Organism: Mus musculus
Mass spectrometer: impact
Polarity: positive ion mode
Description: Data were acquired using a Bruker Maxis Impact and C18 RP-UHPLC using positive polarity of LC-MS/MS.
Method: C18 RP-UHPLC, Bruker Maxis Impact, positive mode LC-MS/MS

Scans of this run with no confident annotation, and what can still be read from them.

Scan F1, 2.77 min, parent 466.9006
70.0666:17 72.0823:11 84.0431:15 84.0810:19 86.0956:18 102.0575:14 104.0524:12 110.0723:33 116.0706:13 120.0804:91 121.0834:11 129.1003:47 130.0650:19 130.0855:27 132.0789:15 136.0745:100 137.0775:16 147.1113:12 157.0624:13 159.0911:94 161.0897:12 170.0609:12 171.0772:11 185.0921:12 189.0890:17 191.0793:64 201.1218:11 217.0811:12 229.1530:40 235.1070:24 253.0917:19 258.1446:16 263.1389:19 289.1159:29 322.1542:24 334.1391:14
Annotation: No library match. No formula scored well. Fragments with one fitting formula: 147.1113 C6H15N2O2+, 130.0650 C9H8N+, 116.0706 C5H10NO2+, 86.0956 C5H12N+, 84.0810 C5H10N+. Often a marker: 130.0650 (indole methylene), 86.0956 (leucine or isoleucine immonium), 84.0810 (lysine or pipecolate immonium); isomers are possible.

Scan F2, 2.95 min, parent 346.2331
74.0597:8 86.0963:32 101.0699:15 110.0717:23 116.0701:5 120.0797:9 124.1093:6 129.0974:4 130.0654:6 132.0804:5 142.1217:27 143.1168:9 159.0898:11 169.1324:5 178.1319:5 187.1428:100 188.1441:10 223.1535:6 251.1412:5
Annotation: [M+H]+ of C16H31N3O5; a weak lead is Thr-Leu-Ile, CCC(C)C(NC(=O)C(CC(C)C)NC(=O)C(N)C(C)O)C(=O)O or something close to it. Confidence 0.50.
Candidates for C16H31N3O5 [M+H]+, with the chance of each: Thr-Ile-Leu, CCC(C)C(NC(=O)C(N)C(C)O)C(=O)NC(CC(C)C)C(=O)O: 10%; Thr-Ile-Ile, CCC(C)C(NC(=O)C(NC(=O)C(N)C(C)O)C(C)CC)C(=O)O: 8%; Thr-Leu-Ile, CCC(C)C(NC(=O)C(CC(C)C)NC(=O)C(N)C(C)O)C(=O)O: 5%; Thr-Leu-Leu, CC(C)CC(NC(=O)C(CC(C)C)NC(=O)C(N)C(C)O)C(=O)O: 4%; something else: 73%
Fragment ions: m/z 223.1535 C10H23O5+; m/z 187.1428 C9H19N2O2+; m/z 178.1319 C10H16N3+; m/z 169.1324 C9H17N2O+; m/z 159.0898 C10H11N2+; m/z 143.1168 C7H15N2O+; m/z 142.1217 C8H16NO+; m/z 132.0804 C9H10N+; m/z 130.0654 C9H8N+; m/z 116.0701 C5H10NO2+; m/z 101.0699 C4H9N2O+; m/z 86.0963 C5H12N+; m/z 74.0597 C3H8NO+

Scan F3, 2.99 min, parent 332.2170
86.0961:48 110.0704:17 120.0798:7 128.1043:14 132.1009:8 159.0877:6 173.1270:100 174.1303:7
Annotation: [M+H]+ of C15H29N3O5; a weak lead is Ser-Ile-Leu, CCC(C)C(NC(=O)C(N)CO)C(=O)NC(CC(C)C)C(=O)O or something close to it. Class: Carboxylic acids and derivatives. Confidence 0.51.
Candidates for C15H29N3O5 [M+H]+, with the chance of each: Ser-Ile-Ile, CCC(C)C(NC(=O)C(NC(=O)C(N)CO)C(C)CC)C(=O)O: 16%; Ser-Ile-Leu, CCC(C)C(NC(=O)C(N)CO)C(=O)NC(CC(C)C)C(=O)O: 10%; Ser-Leu-Leu, CC(C)CC(NC(=O)C(CC(C)C)NC(=O)C(N)CO)C(=O)O: 4%; Ser-Leu-Ile, CCC(C)C(NC(=O)C(CC(C)C)NC(=O)C(N)CO)C(=O)O: 4%; something else: 66%
Fragment ions: m/z 173.1270 C8H17N2O2+; m/z 132.1009 C6H14NO2+; m/z 110.0704 C5H8N3+; m/z 86.0961 C5H12N+

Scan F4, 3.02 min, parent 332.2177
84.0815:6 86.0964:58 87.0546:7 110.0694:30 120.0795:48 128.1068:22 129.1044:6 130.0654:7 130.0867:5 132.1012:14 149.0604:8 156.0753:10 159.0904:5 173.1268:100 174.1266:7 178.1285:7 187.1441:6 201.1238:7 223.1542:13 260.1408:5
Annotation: Likely formula C15H29N3O5 ([M+H]+, ion C15H30N3O5+). Confidence 0.90.
Candidates for C15H29N3O5 [M+H]+, with the chance of each: Ser-Ile-Ile, CCC(C)C(NC(=O)C(NC(=O)C(N)CO)C(C)CC)C(=O)O: 16%; Ser-Ile-Leu, CCC(C)C(NC(=O)C(N)CO)C(=O)NC(CC(C)C)C(=O)O: 10%; Ser-Leu-Leu, CC(C)CC(NC(=O)C(CC(C)C)NC(=O)C(N)CO)C(=O)O: 4%; Ser-Leu-Ile, CCC(C)C(NC(=O)C(CC(C)C)NC(=O)C(N)CO)C(=O)O: 4%; something else: 66%
Fragment ions: m/z 223.1542 C10H23O5+; m/z 187.1441 C9H19N2O2+; m/z 174.1266 C12H16N+; m/z 173.1268 C8H17N2O2+; m/z 159.0904 C10H11N2+; m/z 156.0753 C6H10N3O2+; m/z 132.1012 C6H14NO2+; m/z 130.0654 C9H8N+; m/z 128.1068 C7H14NO+; m/z 87.0546 C3H7N2O+; m/z 86.0964 C5H12N+

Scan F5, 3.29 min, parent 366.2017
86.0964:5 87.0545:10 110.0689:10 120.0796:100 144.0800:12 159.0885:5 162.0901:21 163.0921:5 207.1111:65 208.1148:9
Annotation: Likely formula C18H27N3O5 ([M+H]+, ion C18H28N3O5+). Confidence 1.00.
Candidates for C18H27N3O5 [M+H]+, with the chance of each: Ser-Phe-Leu, CC(C)CC(NC(=O)C(Cc1ccccc1)NC(=O)C(N)CO)C(=O)O: 23%; Ser-Phe-Ile, CCC(C)C(NC(=O)C(Cc1ccccc1)NC(=O)C(N)CO)C(=O)O: 15%; something else: 62%
Fragment ions: m/z 207.1111 C11H15N2O2+; m/z 162.0901 C10H12NO+; m/z 144.0800 C10H10N+; m/z 87.0545 C3H7N2O+; m/z 86.0964 C5H12N+

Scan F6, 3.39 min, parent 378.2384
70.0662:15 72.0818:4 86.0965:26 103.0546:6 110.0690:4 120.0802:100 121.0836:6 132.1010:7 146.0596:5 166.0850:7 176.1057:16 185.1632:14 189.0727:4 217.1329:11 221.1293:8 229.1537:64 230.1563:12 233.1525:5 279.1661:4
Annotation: [M+H]+ of C20H31N3O4; a weak lead is Ile-Phe-Val, CCC(C)C(N)C(=O)NC(Cc1ccccc1)C(=O)NC(C(=O)O)C(C)C or something close to it. Confidence 0.51.
Fragment ions: m/z 233.1525 C15H21O2+; m/z 229.1537 C11H21N2O3+; m/z 217.1329 C13H17N2O+; m/z 185.1632 C10H21N2O+; m/z 176.1057 C11H14NO+; m/z 166.0850 C9H12NO2+; m/z 146.0596 C9H8NO+; m/z 132.1010 C6H14NO2+; m/z 103.0546 C8H7+; m/z 86.0965 C5H12N+

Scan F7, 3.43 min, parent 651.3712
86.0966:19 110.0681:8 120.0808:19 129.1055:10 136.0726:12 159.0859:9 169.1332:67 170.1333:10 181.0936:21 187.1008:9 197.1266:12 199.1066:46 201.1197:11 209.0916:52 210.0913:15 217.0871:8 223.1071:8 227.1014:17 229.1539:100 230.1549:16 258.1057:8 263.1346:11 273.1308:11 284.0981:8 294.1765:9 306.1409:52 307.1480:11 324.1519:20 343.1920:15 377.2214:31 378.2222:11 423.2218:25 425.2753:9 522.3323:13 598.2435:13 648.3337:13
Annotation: Tentative composition C31H51N6O9+. Confidence 0.62.
Fragment ions: m/z 423.2218 C20H31N4O6+; m/z 294.1765 C10H24N5O5+; m/z 284.0981 C10H14N5O5+; m/z 273.1308 C13H21O6+; m/z 229.1539 C11H21N2O3+; m/z 223.1071 C11H15N2O3+; m/z 210.0913 C14H12NO+; m/z 209.0916 C10H13N2O3+; m/z 199.1066 C9H15N2O3+; m/z 197.1266 C10H17N2O2+; m/z 169.1332 C9H17N2O+; m/z 159.0859 C5H11N4O2+; m/z 86.0966 C5H12N+

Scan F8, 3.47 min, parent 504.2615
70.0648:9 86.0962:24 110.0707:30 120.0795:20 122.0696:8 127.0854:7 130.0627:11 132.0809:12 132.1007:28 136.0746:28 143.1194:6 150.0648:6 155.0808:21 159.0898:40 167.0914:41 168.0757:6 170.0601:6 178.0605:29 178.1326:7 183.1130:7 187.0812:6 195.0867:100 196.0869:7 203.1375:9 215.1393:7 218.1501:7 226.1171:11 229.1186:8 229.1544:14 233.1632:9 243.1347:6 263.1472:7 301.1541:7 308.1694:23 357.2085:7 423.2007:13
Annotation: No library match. No formula scored well. Fragments with one fitting formula: 132.0809 C9H10N+, 86.0962 C5H12N+, 70.0648 C4H8N+. Often a marker: 86.0962 (leucine or isoleucine immonium); isomers are possible.

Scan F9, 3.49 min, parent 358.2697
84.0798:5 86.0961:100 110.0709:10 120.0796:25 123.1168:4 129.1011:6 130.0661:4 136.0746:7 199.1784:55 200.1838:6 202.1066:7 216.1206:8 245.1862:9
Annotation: [M+H]+ of C18H35N3O4; a weak lead is Leu-Leu-Ile, CCC(C)C(NC(=O)C(CC(C)C)NC(=O)C(N)CC(C)C)C(=O)O or something close to it. Confidence 0.51.
Candidates for C18H35N3O4 [M+H]+, with the chance of each: Leu-leu-leu, CC(C)CC(N)C(=O)NC(CC(C)C)C(=O)NC(CC(C)C)C(=O)O: 13%; Leu-Leu-Ile, CCC(C)C(NC(=O)C(CC(C)C)NC(=O)C(N)CC(C)C)C(=O)O: 4%; Ile-Ile-Ile, CCC(C)C(N)C(=O)NC(C(=O)NC(C(=O)O)C(C)CC)C(C)CC: 3%; something else: 80%
Fragment ions: m/z 245.1862 C12H25N2O3+; m/z 216.1206 C10H18NO4+; m/z 202.1066 C9H16NO4+; m/z 199.1784 C11H23N2O+; m/z 136.0746 C8H10NO+; m/z 129.1011 C6H13N2O+; m/z 123.1168 C9H15+; m/z 110.0709 C5H8N3+; m/z 86.0961 C5H12N+; m/z 84.0798 C5H10N+

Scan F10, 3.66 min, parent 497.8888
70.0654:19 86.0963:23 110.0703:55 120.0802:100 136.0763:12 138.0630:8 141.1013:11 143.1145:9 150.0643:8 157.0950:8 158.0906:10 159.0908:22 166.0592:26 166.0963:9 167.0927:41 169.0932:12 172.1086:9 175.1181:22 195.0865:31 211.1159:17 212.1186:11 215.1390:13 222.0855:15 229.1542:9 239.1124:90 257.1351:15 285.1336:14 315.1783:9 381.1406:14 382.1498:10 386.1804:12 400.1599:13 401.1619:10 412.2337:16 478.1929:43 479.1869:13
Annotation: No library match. No formula scored well. Fragments with one fitting formula: 159.0908 C10H11N2+, 110.0703 C5H8N3+, 86.0963 C5H12N+, 70.0654 C4H8N+. Often a marker: 159.0908 (tryptophan immonium), 110.0703 (histidine immonium), 86.0963 (leucine or isoleucine immonium); isomers are possible.

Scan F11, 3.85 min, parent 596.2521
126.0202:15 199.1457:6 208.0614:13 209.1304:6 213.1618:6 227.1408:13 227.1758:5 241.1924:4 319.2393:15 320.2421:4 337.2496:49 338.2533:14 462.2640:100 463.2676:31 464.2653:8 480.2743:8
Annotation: [M+H]+ of C26H45NO10S2; a weak lead is 3-Sulfocholyltaurine, CC(CCC(=O)NCCS(=O)(=O)O)C1CCC2C3C(O)CC4CC(OS(=O)(=O)O)CCC4(C)C3CC(O)C12C or something close to it. Confidence 0.53.
Candidates for C26H45NO10S2 [M+H]+, with the chance of each: 3-Sulfocholyltaurine, CC(CCC(=O)NCCS(=O)(=O)O)C1CCC2C3C(O)CC4CC(OS(=O)(=O)O)CCC4(C)C3CC(O)C12C: 40%; CC(CCC(=O)NCCS(=O)(=O)O)C1CCC2C3C(OS(=O)(=O)O)CC4CC(O)CCC4(C)C3CC(O)C12C: 13%; CC(CCC(=O)NCCS(=O)(=O)O)C1CCC2C3C(OS(=O)(=O)O)C(O)C4CC(O)CCC4(C)C3CCC12C: 6%; something else: 41%
Fragment ions: m/z 480.2743 C22H42NO10+; m/z 464.2653 C22H42NO7S+; m/z 462.2640 C22H40NO9+; m/z 337.2496 C24H33O+; m/z 319.2393 C24H31+; m/z 241.1924 C18H25+; m/z 227.1408 C16H19O+; m/z 213.1618 C16H21+; m/z 209.1304 C16H17+; m/z 208.0614 C7H14NO4S+; m/z 199.1457 C15H19+; m/z 126.0202 C2H8NO3S+

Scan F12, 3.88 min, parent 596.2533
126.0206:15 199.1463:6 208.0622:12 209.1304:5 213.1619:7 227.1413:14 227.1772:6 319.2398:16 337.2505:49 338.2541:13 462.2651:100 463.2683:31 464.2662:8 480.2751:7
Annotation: [M+H]+ of C26H45NO10S2; a weak lead is 3-Sulfocholyltaurine, CC(CCC(=O)NCCS(=O)(=O)O)C1CCC2C3C(O)CC4CC(OS(=O)(=O)O)CCC4(C)C3CC(O)C12C or something close to it. Class: Steroids and steroid derivatives. Confidence 0.53.
Candidates for C26H45NO10S2 [M+H]+, with the chance of each: 3-Sulfocholyltaurine, CC(CCC(=O)NCCS(=O)(=O)O)C1CCC2C3C(O)CC4CC(OS(=O)(=O)O)CCC4(C)C3CC(O)C12C: 40%; CC(CCC(=O)NCCS(=O)(=O)O)C1CCC2C3C(OS(=O)(=O)O)CC4CC(O)CCC4(C)C3CC(O)C12C: 13%; CC(CCC(=O)NCCS(=O)(=O)O)C1CCC2C3C(OS(=O)(=O)O)C(O)C4CC(O)CCC4(C)C3CCC12C: 6%; something else: 41%
Fragment ions: m/z 464.2662 C22H42NO7S+; m/z 337.2505 C24H33O+; m/z 319.2398 C24H31+; m/z 227.1772 C17H23+; m/z 227.1413 C16H19O+; m/z 213.1619 C16H21+; m/z 209.1304 C16H17+; m/z 208.0622 C7H14NO4S+; m/z 199.1463 C15H19+; m/z 126.0206 C2H8NO3S+

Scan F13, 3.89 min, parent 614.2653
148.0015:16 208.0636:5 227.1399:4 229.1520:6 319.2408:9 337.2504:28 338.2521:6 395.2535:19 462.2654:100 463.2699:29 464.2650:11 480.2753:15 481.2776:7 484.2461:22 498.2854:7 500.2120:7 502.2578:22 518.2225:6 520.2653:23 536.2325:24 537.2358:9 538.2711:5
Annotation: Tentative composition C26H48NO11S2+. This ion alone may not settle the call. Confidence 0.87.
Fragment ions: m/z 536.2325 C24H42NO8S2+ loss of C2H6O3; m/z 520.2653 C25H44O9S+•; m/z 518.2225 C24H40NO7S2+ loss of C2H8O4; m/z 498.2854 C22H44NO11+; m/z 484.2461 C25H40O7S+•; m/z 464.2650 C22H42NO7S+; m/z 337.2504 C24H33O+; m/z 319.2408 C24H31+; m/z 208.0636 C7H14NO4S+

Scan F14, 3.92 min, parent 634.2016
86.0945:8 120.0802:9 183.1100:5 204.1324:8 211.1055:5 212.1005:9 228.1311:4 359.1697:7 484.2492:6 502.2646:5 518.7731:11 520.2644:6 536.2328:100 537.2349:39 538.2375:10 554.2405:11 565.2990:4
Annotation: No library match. No formula scored well. Precursor loses SO3 to 554.2405.

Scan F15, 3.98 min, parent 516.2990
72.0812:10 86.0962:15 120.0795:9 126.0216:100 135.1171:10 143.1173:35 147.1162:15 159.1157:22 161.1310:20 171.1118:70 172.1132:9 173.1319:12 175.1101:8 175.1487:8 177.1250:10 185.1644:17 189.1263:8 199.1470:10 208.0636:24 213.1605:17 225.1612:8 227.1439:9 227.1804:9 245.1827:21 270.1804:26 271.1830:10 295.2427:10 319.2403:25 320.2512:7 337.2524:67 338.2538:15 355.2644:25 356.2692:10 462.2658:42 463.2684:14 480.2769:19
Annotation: [M+H]+ of C26H45NO7S; probably taurohyocholic acid, CC(CCC(=O)NCCS(=O)(=O)O)C1CCC2C3C(O)C(O)C4CC(O)CCC4(C)C3CCC12C or a near isomer. Confidence 0.72.
Candidates for C26H45NO7S [M+H]+, with the chance of each: taurohyocholic acid, CC(CCC(=O)NCCS(=O)(=O)O)C1CCC2C3C(O)C(O)C4CC(O)CCC4(C)C3CCC12C: 16%; CC(CCC(=O)NCCS(=O)(=O)O)C1CCC2C3(O)CCC4CC(O)CCC4(C)C3CC(O)C12C: 5%; something else: 79%
Fragment ions: m/z 480.2769 C26H42NO5S+ loss of 2 H2O; m/z 462.2658 C26H40NO4S+ loss of 3 H2O; m/z 355.2644 C21H39O2S+; m/z 319.2403 C24H31+; m/z 295.2427 C19H35S+; m/z 227.1804 C14H27S+; m/z 227.1439 C13H23OS+; m/z 225.1612 C17H21+; m/z 208.0636 C7H14NO4S+; m/z 199.1470 C15H19+; m/z 189.1263 C13H17O+; m/z 175.1101 C12H15O+; m/z 173.1319 C13H17+; m/z 161.1310 C12H17+; m/z 159.1157 C12H15+; m/z 147.1162 C11H15+; m/z 126.0216 C2H8NO3S+; m/z 86.0962 C5H12N+; m/z 72.0812 C4H10N+
